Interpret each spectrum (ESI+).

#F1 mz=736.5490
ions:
  596.5326: 11
  595.5284: 52  # C37H71O5+
  594.5541: 17
  582.5181: 20
  581.5145: 100  # C36H69O5+
  580.5380: 2
  341.3055: 12  # C21H41O3+
  329.2685: 2
  327.2900: 3
  285.2798: 2
  249.2578: 3
  226.9517: 6
  156.0422: 3
  151.1482: 2
  137.1327: 3
  123.1169: 4  # C9H15+
  120.9662: 3
  111.1170: 5  # C8H15+
  109.1014: 6  # C8H13+
Assignment: Tentative composition C39H79NO9P+. Eluted at 644 s.

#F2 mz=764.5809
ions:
  724.4594: 3
  723.4557: 9
  708.4641: 3
  707.4601: 6
  610.5492: 21
  609.5456: 100  # C38H73O5+
  608.5334: 4
  355.3208: 3
  341.3060: 6  # C21H41O3+
  226.9516: 2
  181.9955: 16
  156.0422: 3
  137.1326: 2
  123.1168: 3
  123.0416: 3
  111.1170: 3
  109.1014: 4
Assignment: Tentative composition C41H83NO9P+. Eluted at 644 s.

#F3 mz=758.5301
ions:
  758.5278: 10  # C39H78NNaO9P+ precursor
  742.5038: 2
  716.4918: 9
  715.4886: 45  # C37H73NaO9P+
  702.4767: 24
  701.4732: 100  # C36H71NaO9P+
  618.5142: 5
  617.5093: 21  # C37H70NaO5+
  616.5370: 6
  604.4991: 10
  603.4960: 53
  596.5345: 2
  595.5248: 7
  594.5531: 5
  582.5179: 3
  581.5135: 20
  443.2533: 17  # C21H41NaO6P+
  431.2172: 2
  429.2384: 5  # C20H39NaO6P+
  348.2953: 3
  347.2924: 19  # C21H40NaO2+
  333.2766: 7  # C20H38NaO2+
  226.9514: 5
  195.0026: 3
  164.0084: 16  # C2H8NNaO4P+
  123.0414: 2
  120.9662: 16
Assignment: A weak lead: PE 34:0;O, C39H78NO9P, [M+Na]+. Eluted at 645 s.

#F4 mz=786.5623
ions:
  730.5078: 23
  729.5046: 100  # C38H75NaO9P+
  728.4925: 4
  632.5317: 9
  631.5277: 51
  630.5155: 3
  610.5471: 3
  609.5458: 17
  457.2707: 5  # C22H43NaO6P+
  443.2540: 11  # C21H41NaO6P+
  361.3080: 7  # C22H42NaO2+
  347.2924: 13  # C21H40NaO2+
  242.9256: 6
  240.9675: 9
  226.9516: 16
  178.0241: 2
  158.9644: 2
  123.0418: 3
  120.9662: 5
Assignment: A weak lead: PE 36:0;O, C41H82NO9P, [M+Na]+. Eluted at 645 s.

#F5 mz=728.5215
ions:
  687.4413: 5
  686.4384: 8
  685.4785: 3
  672.4660: 3
  671.4625: 22  # C35H69NaO8P+
  588.5027: 5
  587.5022: 19  # C36H68NaO4+
  574.4888: 22
  573.4859: 100
  565.5187: 15
  552.5074: 16
  551.5035: 69
  456.8376: 3
  401.2065: 3
  388.8512: 4
  320.8644: 10
  252.8761: 3
  240.9668: 3
  237.1101: 3
  226.9516: 13
  200.9520: 4
  181.0840: 3
  178.0241: 14  # C3H10NNaO4P+
  164.0085: 31  # C2H8NNaO4P+
  137.0575: 3
  134.9819: 4  # CH5NaO4P+
  123.0417: 6  # C5H8NaO2+
  120.9662: 29
Assignment: Likely the lipid PE 33:0 (C38H76NO8P, [M+Na]+). This ion alone may not settle the call. Eluted at 645 s.

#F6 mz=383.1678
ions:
  383.1684: 51  # C17H28NaO8+ precursor
  343.2229: 11
  341.1573: 12  # C15H26NaO7+
  309.1314: 13  # C14H22NaO6+
  295.1515: 16  # C14H24NaO5+
  253.1048: 34  # C11H18NaO5+
  251.1254: 8  # C12H20NaO4+
  251.0891: 11  # C11H16NaO5+
  237.1099: 12  # C11H18NaO4+
  235.1305: 7  # C12H20NaO3+
  223.0943: 11  # C10H16NaO4+
  209.0787: 27  # C9H14NaO4+
  197.0786: 12  # C8H14NaO4+
  195.0992: 8  # C9H16NaO3+
  193.0837: 15  # C9H14NaO3+
  181.0837: 19  # C8H14NaO3+
  179.1044: 7  # C9H16NaO2+
  179.0682: 37  # C8H12NaO3+
  177.0889: 10  # C9H14NaO2+
  165.0526: 9  # C7H10NaO3+
  164.0811: 18
  163.0733: 9  # C8H12NaO2+
  153.0524: 7  # C6H10NaO3+
  138.0608: 7
  137.0575: 95  # C6H10NaO2+
  135.0781: 21  # C7H12NaO+
  123.0417: 100  # C5H8NaO2+
  121.0626: 47  # C6H10NaO+
Assignment: C17H28NaO8+; most likely C17H28O8 as [M+Na]+. No structure assigned. Eluted at 646 s.

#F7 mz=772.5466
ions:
  716.4927: 22
  715.4893: 100  # C37H73NaO9P+
  618.5156: 11
  617.5122: 52
  596.5337: 4
  595.5303: 19
  443.2536: 15  # C21H41NaO6P+
  347.2924: 17  # C21H40NaO2+
  226.9517: 6
  120.9662: 6
Assignment: Tentative composition C40H80NNaO9P+. Eluted at 647 s.

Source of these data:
Species: Streptomyces sp.
Acquired on: Q Exactive
Material: culture extract
Method: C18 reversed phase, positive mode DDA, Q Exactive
Medium: ISP-2 agar
Time: 14 days
Extract: methanol
Dataset: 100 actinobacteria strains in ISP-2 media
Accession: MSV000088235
